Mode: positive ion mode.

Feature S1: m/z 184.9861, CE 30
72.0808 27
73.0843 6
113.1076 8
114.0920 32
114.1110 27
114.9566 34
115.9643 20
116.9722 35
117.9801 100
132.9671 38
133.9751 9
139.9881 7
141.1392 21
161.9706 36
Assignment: Reads as inorganic or metal-containing ion. Observed at 607 s.

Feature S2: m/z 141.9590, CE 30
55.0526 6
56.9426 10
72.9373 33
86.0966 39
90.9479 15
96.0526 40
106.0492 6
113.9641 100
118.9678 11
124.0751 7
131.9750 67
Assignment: Reads as inorganic or metal-containing ion. The spectrum may be mixed. Observed at 608 s.

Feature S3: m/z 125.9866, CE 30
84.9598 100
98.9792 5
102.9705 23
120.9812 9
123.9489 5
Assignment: Likely calcium adduct ion: CaC3H4NO2+. Observed at 608 s.

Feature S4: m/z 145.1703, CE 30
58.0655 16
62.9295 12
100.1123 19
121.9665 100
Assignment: Ion formula probably C8H21N2+. Some main peaks are unassigned, so the spectrum may be mixed. The spectrum may be mixed. Observed at 608 s.

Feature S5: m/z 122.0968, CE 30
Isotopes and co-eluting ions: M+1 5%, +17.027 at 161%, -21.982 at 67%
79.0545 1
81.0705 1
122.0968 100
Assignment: Ion formula C8H12N+; adduct and structure open. A better scan would help confirm this. Observed at 609 s.
Assigned peaks: 79.0545: C6H7+; 81.0705: C6H9+; 122.0968: C8H12N+ (precursor)

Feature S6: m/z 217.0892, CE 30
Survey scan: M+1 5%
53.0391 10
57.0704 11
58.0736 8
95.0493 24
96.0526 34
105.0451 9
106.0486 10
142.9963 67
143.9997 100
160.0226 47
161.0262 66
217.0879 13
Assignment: Likely magnesium adduct ion: MgC4H16N3O4Na+. Observed at 609 s.

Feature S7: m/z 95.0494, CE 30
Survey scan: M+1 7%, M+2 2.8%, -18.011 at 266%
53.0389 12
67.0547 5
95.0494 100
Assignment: Likely formula C6H6O ([M+H]+, ion C6H7O+). Observed at 609 s.
Assigned peaks: 53.0389: C4H5+; 67.0547: C5H7+; 95.0494: C6H7O+ (precursor)
Candidates for C6H6O [M+H]+, with the chance of each: Phenol, Oc1ccccc1 0.41; bicyclo[2.2.0]hex-5-en-2-one, O=C1CC2C=CC12 0.04; not listed 0.55

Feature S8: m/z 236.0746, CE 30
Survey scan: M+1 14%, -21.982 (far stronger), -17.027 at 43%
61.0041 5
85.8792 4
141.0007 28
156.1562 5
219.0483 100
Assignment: Ion formula probably C12H14NO2S+. Observed at 609 s.
Assigned peaks: 141.0007: C6H5O2S+; 219.0483: C12H11O2S+

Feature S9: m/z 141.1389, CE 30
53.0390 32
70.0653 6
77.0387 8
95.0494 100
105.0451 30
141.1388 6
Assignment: Likely formula C8H16N2 ([M+H]+, ion C8H17N2+). Some main peaks are unassigned, so the spectrum may be mixed. The spectrum may be mixed. Observed at 610 s.

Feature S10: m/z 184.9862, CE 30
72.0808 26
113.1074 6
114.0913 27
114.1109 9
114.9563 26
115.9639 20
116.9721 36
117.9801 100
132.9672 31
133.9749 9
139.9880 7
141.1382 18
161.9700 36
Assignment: Reads as inorganic or metal-containing ion. Observed at 610 s.

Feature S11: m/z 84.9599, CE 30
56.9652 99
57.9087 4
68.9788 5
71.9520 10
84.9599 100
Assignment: Reads as inorganic or metal-containing ion. A better scan would help confirm this. Observed at 611 s.

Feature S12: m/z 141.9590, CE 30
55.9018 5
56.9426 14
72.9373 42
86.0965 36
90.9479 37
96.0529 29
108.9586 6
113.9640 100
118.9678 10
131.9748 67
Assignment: Reads as inorganic or metal-containing ion. The spectrum may be mixed. Observed at 611 s.

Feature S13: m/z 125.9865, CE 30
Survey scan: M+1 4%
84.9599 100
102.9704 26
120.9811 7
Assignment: Likely calcium adduct ion: CaC3H4NO2+. Observed at 612 s.

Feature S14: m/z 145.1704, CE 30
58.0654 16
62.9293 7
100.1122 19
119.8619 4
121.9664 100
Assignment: Ion formula probably C8H21N2+. Some main peaks are unassigned, so the spectrum may be mixed. The spectrum may be mixed. Observed at 612 s.

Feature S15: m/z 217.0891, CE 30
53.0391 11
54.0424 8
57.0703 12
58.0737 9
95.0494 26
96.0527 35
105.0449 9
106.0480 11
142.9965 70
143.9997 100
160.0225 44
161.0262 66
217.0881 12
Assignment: Likely magnesium adduct ion: MgC4H16N3O4Na+. Observed at 612 s.

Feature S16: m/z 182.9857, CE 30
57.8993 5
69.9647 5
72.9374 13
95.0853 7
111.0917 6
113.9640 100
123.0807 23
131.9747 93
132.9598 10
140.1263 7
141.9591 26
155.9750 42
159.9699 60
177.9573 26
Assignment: Reads as inorganic or metal-containing ion. Observed at 612 s.

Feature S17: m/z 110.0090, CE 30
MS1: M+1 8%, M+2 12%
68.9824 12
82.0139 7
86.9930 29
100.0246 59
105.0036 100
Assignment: Likely magnesium adduct ion: MgC3H4NO2+. Observed at 613 s.

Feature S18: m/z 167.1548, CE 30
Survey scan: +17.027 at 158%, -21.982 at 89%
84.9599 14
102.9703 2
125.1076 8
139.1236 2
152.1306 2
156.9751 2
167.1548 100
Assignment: Ion formula probably C10H19N2+. Observed at 613 s.

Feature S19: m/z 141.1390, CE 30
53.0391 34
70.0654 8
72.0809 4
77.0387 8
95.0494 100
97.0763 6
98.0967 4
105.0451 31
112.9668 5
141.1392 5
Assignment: Likely formula C8H16N2 ([M+H]+, ion C8H17N2+). Some main peaks are unassigned, so the spectrum may be mixed. The spectrum may be mixed. Observed at 614 s.

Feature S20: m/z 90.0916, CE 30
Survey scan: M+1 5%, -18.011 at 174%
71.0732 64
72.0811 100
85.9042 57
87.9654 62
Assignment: Likely formula C4H11NO ([M+H]+, ion C4H12NO+). Observed at 614 s.
Assigned peaks: 72.0811: C4H10N+
Candidates for C4H11NO [M+H]+, with the chance of each: Dimethylethanolamine, CN(C)CCO 0.41; 2-(ethylamino)ethanol, CCNCCO 0.08; propan-2-yloxymethanamine, CC(C)OCN 0.07; not listed 0.44

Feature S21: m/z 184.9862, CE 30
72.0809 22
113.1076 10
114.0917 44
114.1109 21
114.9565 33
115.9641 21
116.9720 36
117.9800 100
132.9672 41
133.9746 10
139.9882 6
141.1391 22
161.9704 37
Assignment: Reads as inorganic or metal-containing ion. Observed at 614 s.

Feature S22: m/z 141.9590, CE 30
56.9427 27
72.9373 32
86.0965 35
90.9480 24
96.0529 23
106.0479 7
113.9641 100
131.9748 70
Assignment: Reads as inorganic or metal-containing ion. Observed at 615 s.

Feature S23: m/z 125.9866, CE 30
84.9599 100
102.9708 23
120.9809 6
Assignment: Likely calcium adduct ion: CaC3H4NO2+. Observed at 615 s.

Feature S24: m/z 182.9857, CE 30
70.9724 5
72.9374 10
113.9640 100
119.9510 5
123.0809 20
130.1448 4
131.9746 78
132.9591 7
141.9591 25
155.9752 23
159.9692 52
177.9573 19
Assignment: Reads as inorganic or metal-containing ion. Observed at 615 s.

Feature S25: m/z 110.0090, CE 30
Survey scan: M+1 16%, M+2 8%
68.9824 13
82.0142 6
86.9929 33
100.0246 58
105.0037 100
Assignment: Likely magnesium adduct ion: MgC3H4NO2+. Observed at 616 s.

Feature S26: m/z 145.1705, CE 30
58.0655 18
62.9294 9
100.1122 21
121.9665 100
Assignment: Ion formula probably C8H21N2+. Some main peaks are unassigned, so the spectrum may be mixed. The spectrum may be mixed. Observed at 616 s.

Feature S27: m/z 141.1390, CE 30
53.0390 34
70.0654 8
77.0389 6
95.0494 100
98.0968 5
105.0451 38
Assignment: Likely formula C8H16N2 ([M+H]+, ion C8H17N2+). Some main peaks are unassigned, so the spectrum may be mixed. The spectrum may be mixed. Observed at 617 s.

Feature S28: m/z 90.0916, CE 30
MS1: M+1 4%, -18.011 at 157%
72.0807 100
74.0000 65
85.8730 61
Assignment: Likely formula C4H11NO ([M+H]+, ion C4H12NO+). Observed at 617 s.

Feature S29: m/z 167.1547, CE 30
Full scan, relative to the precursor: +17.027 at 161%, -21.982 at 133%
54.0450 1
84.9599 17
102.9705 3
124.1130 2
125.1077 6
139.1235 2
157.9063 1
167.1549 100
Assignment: Ion formula C10H19N2+; adduct and structure open. A better scan would help confirm this. Observed at 618 s.

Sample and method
Organism: Homo sapiens
MS platform: Thermo Q Exactive Plus Orbitrap
Time: time point 1
Material: jejunum lumen supernatant
Method: HILIC, positive mode
This injection: factor: Time point 1
Study: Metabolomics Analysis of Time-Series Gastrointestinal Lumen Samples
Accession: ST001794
